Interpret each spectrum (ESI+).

{"spectrum": "F1", "precursor": 534.3387, "mz": [227.182, 337.252, 365.322, 381.312, 383.330, 384.330, 399.322, 400.331, 401.339, 462.265], "RelativeIntensity": [20, 20, 36, 26, 95, 30, 100, 37, 40, 20], "label": ["C14H27S+", "", "C24H45S+", "", "C24H47OS+", "", "", "", "", ""]}
Assignment: C27H52NO7S+; most likely C27H48O7S as [M+NH4]+. No structure assigned. A better scan would help confirm this. Estimated probability 0.79. Observed at 5.5 min.

{"spectrum": "F2", "precursor": 534.3415, "mz": [107.092, 159.120, 365.315, 381.314, 383.331, 384.331, 399.324, 400.332, 401.338, 462.268], "RelativeIntensity": [20, 24, 25, 23, 80, 32, 100, 35, 34, 40], "label": ["", "C9H19S+", "", "C24H45OS+", "C24H47OS+", "", "C24H47O2S+", "", "", ""]}
Assignment: Tentative composition C27H52NO7S+. Class: Steroids and steroid derivatives. A better scan would help confirm this. Estimated probability 0.89. Observed at 5.5 min.

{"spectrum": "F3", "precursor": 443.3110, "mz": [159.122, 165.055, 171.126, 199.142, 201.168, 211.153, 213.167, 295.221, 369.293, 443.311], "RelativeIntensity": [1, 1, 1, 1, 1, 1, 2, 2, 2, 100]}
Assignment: Tentative composition C28H43O4+. A better scan would help confirm this. Observed at 5.8 min.

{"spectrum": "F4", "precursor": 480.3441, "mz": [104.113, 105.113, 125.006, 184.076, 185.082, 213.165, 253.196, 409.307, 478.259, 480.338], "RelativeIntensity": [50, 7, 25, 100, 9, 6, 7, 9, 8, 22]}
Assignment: Tentative composition C24H51NO6P+. A better scan would help confirm this. Observed at 5.8 min.

{"spectrum": "F5", "precursor": 518.3199, "mz": [104.112, 126.026, 146.987, 184.078, 227.143, 313.275, 337.251, 459.248, 460.246, 462.264], "RelativeIntensity": [44, 17, 26, 13, 11, 25, 19, 100, 24, 18], "label": ["", "", "", "", "", "C19H37O3+", "", "C21H41NaO7P+ (C3H9N lost)", "C20H40NNaO7P+ (C4H10 lost)", ""]}
Assignment: Tentatively the lipid LPC 16:0 (C24H50NO7P, [M+Na]+). Estimated probability 0.59. Observed at 5.9 min.

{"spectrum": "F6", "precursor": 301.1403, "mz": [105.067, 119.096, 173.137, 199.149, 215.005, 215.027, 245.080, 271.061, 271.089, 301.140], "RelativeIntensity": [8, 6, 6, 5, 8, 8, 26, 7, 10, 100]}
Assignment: Tentative composition C16H22NaO4+. Observed at 6.3 min.

{"spectrum": "F7", "precursor": 546.3532, "mz": [104.111, 140.069, 146.985, 184.079, 341.301, 342.303, 487.275, 488.286, 544.273, 546.359], "RelativeIntensity": [46, 9, 37, 5, 26, 5, 100, 29, 7, 14], "label": ["", "", "C4H4O4P+", "", "C21H41O3+", "", "C23H45NaO7P+ (C3H9N lost)", "", "", "C26H54NNaO7P+ precursor"]}
Assignment: Tentatively the lipid LPC 18:0 (C26H54NO7P, [M+Na]+). Estimated probability 0.52. Observed at 6.4 min.

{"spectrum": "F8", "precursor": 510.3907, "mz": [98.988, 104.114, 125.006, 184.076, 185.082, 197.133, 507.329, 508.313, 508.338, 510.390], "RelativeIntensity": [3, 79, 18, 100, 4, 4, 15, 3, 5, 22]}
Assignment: Composition C26H57NO6P+; not identified further. A better scan would help confirm this. Observed at 6.6 min.

{"spectrum": "F9", "precursor": 601.3347, "mz": [98.990, 109.107, 155.015, 173.029, 261.035, 267.268, 335.075, 341.303, 342.307, 343.316], "RelativeIntensity": [6, 3, 20, 3, 5, 3, 2, 100, 23, 4], "label": ["", "", "", "", "", "", "", "C21H41O3+", "", ""]}
Assignment: Probably LPI 18:0, C27H53O12P, as [M+H]+. Estimated probability 0.76. Observed at 6.6 min.

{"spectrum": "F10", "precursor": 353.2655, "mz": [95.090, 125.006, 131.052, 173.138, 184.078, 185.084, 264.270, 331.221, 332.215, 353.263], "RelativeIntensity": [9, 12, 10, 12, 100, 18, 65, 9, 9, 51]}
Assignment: Tentative composition C19H38NaO4+. This ion alone may not settle the call. Some main peaks are unassigned, so the spectrum may be mixed. Observed at 7.1 min.

{"spectrum": "F11", "precursor": 523.3585, "mz": [148.010, 184.076, 211.097, 212.099, 245.138, 267.118, 313.270, 397.282, 521.336, 523.357], "RelativeIntensity": [5, 9, 33, 5, 5, 5, 12, 5, 14, 100], "label": ["", "", "C11H15O4+", "", "", "", "C19H37O3+", "", "", "C28H52NaO7+ precursor"]}
Assignment: Tentative composition C28H52NaO7+. Observed at 7.7 min.

{"spectrum": "F12", "precursor": 828.5479, "mz": [146.987, 184.078, 623.495, 624.503, 645.418, 645.477, 646.482, 769.473, 770.478, 828.556], "RelativeIntensity": [49, 100, 13, 10, 18, 56, 28, 26, 12, 27], "label": ["", "", "", "", "", "", "", "C43H71NaO8P+ (C3H9N lost)", "", "C46H80NNaO8P+ precursor"]}
Assignment: Tentative composition C46H80NNaO8P+. Class: Glycerophospholipids. Estimated probability 0.89. Observed at 7.7 min.

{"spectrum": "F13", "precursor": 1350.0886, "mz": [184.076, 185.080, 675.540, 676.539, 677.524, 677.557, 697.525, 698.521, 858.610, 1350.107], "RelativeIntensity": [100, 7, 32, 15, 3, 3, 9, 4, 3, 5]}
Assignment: Tentative composition C74H151N4O12P2+. Estimated probability 0.74. Observed at 8.0 min.

{"spectrum": "F14", "precursor": 828.5500, "mz": [146.987, 184.076, 423.316, 424.323, 623.500, 645.483, 646.492, 769.484, 770.460, 828.555], "RelativeIntensity": [77, 55, 19, 17, 21, 100, 42, 46, 15, 52], "label": ["", "C12H10NO+", "", "", "", "", "", "C43H71NaO8P+ (C3H9N lost)", "", "C46H80NNaO8P+ precursor"]}
Assignment: Tentatively the lipid PC 38:6 (C46H80NO8P, [M+Na]+). Estimated probability 0.63. Observed at 8.0 min.

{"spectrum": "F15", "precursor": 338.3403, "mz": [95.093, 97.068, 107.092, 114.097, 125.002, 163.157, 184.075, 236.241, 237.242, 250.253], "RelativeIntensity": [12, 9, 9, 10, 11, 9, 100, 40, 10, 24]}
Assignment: No confident formula. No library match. Observed at 8.4 min.

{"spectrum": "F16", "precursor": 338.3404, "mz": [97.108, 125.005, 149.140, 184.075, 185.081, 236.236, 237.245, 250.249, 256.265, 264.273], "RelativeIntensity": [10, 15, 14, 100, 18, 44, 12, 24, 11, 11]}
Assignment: Tentative formulas, best first: C22H44NO+ (38% of fragment height). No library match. Observed at 8.4 min.

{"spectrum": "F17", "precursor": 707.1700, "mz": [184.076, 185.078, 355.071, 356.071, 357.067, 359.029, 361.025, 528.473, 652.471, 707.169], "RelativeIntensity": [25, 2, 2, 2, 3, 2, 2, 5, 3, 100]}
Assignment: Likely siloxane background ion. A better scan would help confirm this. Estimated probability 0.92. Observed at 8.5 min.

{"spectrum": "F18", "precursor": 828.5553, "mz": [146.984, 184.076, 623.508, 624.505, 645.487, 646.490, 647.487, 769.480, 770.486, 828.557], "RelativeIntensity": [22, 100, 8, 7, 40, 18, 6, 24, 12, 16], "label": ["C4H4O4P+", "C12H10NO+", "", "", "", "", "", "C43H71NaO8P+ (C3H9N lost)", "", "C46H80NNaO8P+ precursor"]}
Assignment: Tentative composition C46H80NNaO8P+. Class: Glycerophospholipids. Estimated probability 0.89. Observed at 8.5 min.

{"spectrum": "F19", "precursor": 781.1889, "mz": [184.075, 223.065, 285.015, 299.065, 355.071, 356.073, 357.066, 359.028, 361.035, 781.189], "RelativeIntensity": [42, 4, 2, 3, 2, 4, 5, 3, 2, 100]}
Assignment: Likely siloxane background ion. A better scan would help confirm this. Estimated probability 0.93. Observed at 8.9 min.

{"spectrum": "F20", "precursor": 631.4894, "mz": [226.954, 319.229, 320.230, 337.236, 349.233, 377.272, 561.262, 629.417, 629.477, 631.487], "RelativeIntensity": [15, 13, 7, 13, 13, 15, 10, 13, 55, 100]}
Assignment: Composition C37H68NaO6+; not identified further. A better scan would help confirm this. Observed at 9.2 min.

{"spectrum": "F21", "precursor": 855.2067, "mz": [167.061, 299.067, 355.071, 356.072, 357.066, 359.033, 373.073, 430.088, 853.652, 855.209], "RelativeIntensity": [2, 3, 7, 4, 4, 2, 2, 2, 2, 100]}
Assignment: Tentative composition C42H40NaO18+. A better scan would help confirm this. Estimated probability 0.77. Observed at 9.3 min.

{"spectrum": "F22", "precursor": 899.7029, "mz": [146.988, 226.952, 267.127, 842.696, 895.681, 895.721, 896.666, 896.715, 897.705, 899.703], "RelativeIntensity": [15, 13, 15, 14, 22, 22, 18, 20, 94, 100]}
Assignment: No confident formula. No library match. Observed at 9.3 min.

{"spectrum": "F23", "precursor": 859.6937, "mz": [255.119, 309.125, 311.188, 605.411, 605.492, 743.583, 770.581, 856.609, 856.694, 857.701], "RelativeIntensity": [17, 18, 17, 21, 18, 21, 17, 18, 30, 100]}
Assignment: No confident formula. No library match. Observed at 9.6 min.

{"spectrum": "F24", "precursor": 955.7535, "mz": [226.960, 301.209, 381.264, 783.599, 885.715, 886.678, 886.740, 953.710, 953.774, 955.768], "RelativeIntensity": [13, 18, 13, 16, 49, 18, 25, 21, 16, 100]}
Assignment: Tentative composition C57H104NaO9+. Observed at 9.9 min.

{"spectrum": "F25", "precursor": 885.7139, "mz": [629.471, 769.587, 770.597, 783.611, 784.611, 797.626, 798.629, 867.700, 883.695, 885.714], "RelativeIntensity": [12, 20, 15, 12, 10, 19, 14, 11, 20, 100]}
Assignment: Neutral losses: H2O to 867.700. No confident formula. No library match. Observed at 9.9 min.

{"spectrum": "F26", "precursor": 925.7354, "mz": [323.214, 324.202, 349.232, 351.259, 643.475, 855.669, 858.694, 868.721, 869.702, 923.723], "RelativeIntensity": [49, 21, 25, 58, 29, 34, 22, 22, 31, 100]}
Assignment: No confident formula. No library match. Observed at 10.9 min.

{"spectrum": "F27", "precursor": 867.7057, "mz": [291.193, 293.208, 319.225, 321.242, 585.445, 587.458, 611.464, 613.479, 614.487, 867.707], "RelativeIntensity": [12, 6, 15, 3, 8, 6, 8, 9, 4, 100], "label": ["", "", "", "", "", "C35H64NaO5+", "C37H64NaO5+", "", "", "C53H96NaO7+ precursor"]}
Assignment: Tentative composition C53H96NaO7+. Observed at 11.2 min.

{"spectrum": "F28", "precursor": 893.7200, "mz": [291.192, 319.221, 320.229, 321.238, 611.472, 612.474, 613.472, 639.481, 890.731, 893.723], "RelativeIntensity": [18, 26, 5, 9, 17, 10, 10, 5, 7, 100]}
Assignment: No confident formula. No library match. Observed at 11.3 min.

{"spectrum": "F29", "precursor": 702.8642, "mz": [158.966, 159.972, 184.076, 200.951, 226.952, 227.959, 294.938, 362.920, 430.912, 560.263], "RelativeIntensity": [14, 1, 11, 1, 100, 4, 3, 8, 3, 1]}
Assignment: Reads as salt cluster ion (C7H14O21P2Na9+). A better scan would help confirm this. Estimated probability 0.50. Observed at 12.3 min.

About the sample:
Source given for the study: animalia
Acquired on: maXis
Preparation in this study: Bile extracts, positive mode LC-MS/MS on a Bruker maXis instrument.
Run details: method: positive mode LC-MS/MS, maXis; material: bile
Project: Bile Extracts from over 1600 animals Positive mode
Tags: Bile Acids, Animals, Bile Salts
